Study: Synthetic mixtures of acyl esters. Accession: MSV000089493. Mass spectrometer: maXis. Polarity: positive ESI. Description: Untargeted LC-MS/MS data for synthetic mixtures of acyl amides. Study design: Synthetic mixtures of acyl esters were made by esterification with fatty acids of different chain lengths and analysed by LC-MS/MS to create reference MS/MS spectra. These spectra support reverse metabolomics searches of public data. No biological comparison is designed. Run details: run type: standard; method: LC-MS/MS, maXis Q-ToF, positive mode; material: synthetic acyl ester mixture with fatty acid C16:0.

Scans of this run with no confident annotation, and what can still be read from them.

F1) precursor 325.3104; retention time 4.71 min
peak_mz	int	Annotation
149.1328	100	C11H17+
247.2421	71	C18H31+
163.1480	62	C12H19+
177.1640	45	C13H21+
153.1265	39	C10H17O+
265.2516	33	C18H33O+
167.1423	32	C11H19O+
191.1792	28
181.1589	17	C12H21O+
205.1954	17
256.2651	17
150.1360	15
195.1740	15	C13H23O+
147.1158	12	C11H15+
161.1337	10
178.1658	10
165.1636	9	C12H21+
284.2957	8
ID: Likely formula C21H40O2 ([M+H]+, ion C21H41O2+). Class: Fatty Acyls.

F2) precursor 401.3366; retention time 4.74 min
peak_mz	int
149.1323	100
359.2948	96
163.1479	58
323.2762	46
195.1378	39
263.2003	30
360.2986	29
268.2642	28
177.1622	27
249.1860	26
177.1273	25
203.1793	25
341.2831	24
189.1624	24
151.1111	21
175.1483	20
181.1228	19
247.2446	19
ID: Fragments with one fitting formula: 163.1479 C12H19+, 149.1323 C11H17+. No formula scored well. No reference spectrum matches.

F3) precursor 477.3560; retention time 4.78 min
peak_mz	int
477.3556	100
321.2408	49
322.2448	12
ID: Best ion formula, uncertain: C29H49O5+. A better scan would help confirm this.

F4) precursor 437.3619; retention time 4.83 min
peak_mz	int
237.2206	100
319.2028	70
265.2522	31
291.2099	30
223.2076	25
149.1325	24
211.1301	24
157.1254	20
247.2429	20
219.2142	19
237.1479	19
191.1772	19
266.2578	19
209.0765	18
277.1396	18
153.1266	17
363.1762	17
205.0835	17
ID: Best ion formula, uncertain: C27H49O4+. A better scan would help confirm this.

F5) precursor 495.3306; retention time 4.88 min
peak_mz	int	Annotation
495.3290	100	C26H48NaO7+ precursor
269.1353	51	C12H22NaO5+
363.2510	46	C20H36NaO4+
493.3820	25
163.1502	11
492.3693	11
364.2546	10
493.3362	10
167.1438	9	C11H19O+
155.0671	8	C6H12NaO3+
179.0667	8
181.1592	7	C12H21O+
149.1367	7
211.1339	6
237.1146	6
323.2528	6
493.2663	6
263.2360	5	C18H31O+
ID: Likely formula C26H48O7 ([M+Na]+, ion C26H48NaO7+). A better scan would help confirm this.

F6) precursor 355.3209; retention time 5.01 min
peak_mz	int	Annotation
245.2263	100
147.1169	96	C11H15+
161.1320	91	C12H17+
149.1326	50	C11H17+
263.2372	49
175.1478	43	C13H19+
189.1628	36	C14H21+
163.1481	36	C12H19+
151.1115	33	C10H15O+
165.1273	32	C11H17O+
298.3463	29
153.1275	19	C10H17O+
246.2303	18
219.2107	18
165.1644	17	C12H21+
221.2256	17	C16H29+
148.1193	16
181.1598	16
ID: Likely formula C22H42O3 ([M+H]+, ion C22H43O3+). Class: Fatty Acyls.

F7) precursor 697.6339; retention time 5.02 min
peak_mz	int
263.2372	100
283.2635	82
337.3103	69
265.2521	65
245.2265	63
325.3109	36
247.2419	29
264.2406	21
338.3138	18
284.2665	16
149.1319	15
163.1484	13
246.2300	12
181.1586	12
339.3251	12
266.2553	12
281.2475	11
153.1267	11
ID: Formula candidates: C43H85O6+ 0.76. Top candidate: [M+H]+ of C43H84O6. Under C43H85O6+: main product ions: 339.3251 C22H43O2+, 337.3103 C22H41O2+, 283.2635 C18H35O2+, 281.2475 C18H33O2+, 265.2521 C18H33O+, 263.2372 C18H31O+, 247.2419 C18H31+, 245.2265 C18H29+, 181.1586 C12H21O+, 163.1484 C12H19+, 153.1267 C10H17O+, 149.1319 C11H17+. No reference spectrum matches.

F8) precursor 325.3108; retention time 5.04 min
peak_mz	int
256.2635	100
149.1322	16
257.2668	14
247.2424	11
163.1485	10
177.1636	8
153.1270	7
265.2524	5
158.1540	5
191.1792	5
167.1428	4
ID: Composition C21H41O2+; not identified further. A better scan would help confirm this. Much of the strong signal is not assigned to this ion.

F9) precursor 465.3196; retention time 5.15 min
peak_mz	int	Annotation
465.3196	100	C25H46NaO6+ precursor
309.2048	38	C18H29O4+
335.2190	18	C18H32NaO4+
463.3413	13
310.2071	5
179.1046	5	C9H16NaO2+
245.2246	4
197.0784	4	C8H14NaO4+
263.2350	4	C16H32NaO+
251.1632	4	C15H23O3+
165.0925	3
149.1316	3	C11H17+
463.3018	3
153.1289	3
336.2187	2
197.1141	2	C9H18NaO3+
167.1413	2	C9H20NaO+
361.3061	2	C22H42NaO2+
ID: Best ion formula, uncertain: C25H46NaO6+. A better scan would help confirm this.

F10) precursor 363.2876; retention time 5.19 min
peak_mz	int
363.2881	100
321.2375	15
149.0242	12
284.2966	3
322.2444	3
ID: Best ion formula, uncertain: C21H40NaO3+. A better scan would help confirm this.

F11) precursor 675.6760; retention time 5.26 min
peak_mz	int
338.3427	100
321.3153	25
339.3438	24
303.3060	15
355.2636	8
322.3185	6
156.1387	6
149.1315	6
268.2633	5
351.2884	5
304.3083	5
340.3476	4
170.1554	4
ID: Composition C44H87N2O2+; not identified further.

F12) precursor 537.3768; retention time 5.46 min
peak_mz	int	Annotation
537.3768	100	C29H54NaO7+ precursor
269.1363	65	C12H22NaO5+
405.2980	11	C23H42NaO4+
535.4258	9
155.0685	8	C6H12NaO3+
535.4012	8
270.1394	8
534.4219	5
534.3890	4
215.2067	3
ID: Best ion formula, uncertain: C29H54NaO7+.

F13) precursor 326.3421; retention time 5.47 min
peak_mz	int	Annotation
326.3421	100	C21H44NO+ precursor
256.2636	31	C16H34NO+
284.2949	31	C18H38NO+
285.2985	6
257.2666	6
158.1543	2	C9H20NO+
324.3267	2
ID: [M+H]+ of C21H43NO; probably amylamine-C16:0, CCCCCCCCCCCCCCCC(=O)NCCCCC or a near isomer.

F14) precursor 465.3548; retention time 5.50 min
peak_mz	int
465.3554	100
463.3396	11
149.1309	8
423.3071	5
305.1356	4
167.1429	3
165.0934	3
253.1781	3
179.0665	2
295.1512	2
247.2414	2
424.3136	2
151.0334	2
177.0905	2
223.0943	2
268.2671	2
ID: Losses from the precursor: C3H6 to 423.3071. Fragments with one fitting formula: 167.1429 C11H19O+. No formula scored well. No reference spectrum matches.

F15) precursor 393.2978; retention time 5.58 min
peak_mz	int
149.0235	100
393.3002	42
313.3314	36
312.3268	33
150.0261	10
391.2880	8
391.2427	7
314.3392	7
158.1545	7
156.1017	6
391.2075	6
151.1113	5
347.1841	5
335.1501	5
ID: Composition C22H42NaO4+; not identified further. A better scan would help confirm this.
